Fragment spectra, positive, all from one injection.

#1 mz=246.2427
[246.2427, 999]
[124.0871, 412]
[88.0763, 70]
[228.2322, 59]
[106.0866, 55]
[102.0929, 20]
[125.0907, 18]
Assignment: Composition C14H32NO2+; not identified further. RT = 3.7 min

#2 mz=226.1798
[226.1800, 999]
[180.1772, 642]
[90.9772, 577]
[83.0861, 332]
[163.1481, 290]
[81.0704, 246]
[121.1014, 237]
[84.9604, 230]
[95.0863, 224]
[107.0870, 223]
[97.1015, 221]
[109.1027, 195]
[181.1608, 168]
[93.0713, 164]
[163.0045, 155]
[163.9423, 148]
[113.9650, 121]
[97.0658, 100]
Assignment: Composition C13H24NO2+; not identified further. RT = 3.7 min

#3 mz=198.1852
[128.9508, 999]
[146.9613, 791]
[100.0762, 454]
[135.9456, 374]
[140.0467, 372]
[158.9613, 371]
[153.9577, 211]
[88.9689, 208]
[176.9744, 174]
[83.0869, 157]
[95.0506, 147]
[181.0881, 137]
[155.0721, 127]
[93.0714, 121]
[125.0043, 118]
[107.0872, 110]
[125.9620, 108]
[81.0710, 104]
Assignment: Composition C12H24NO+; not identified further. This scan alone may not settle the call. Much of the strong signal is not assigned to this ion. RT = 3.8 min

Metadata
Listed for the study as a whole: Homo sapiens, environmental samples
MS platform: Orbitrap (Q-Exactive)
Preparation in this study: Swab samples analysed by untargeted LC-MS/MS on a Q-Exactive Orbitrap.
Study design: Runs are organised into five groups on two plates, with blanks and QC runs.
Run details: material: swab
Repository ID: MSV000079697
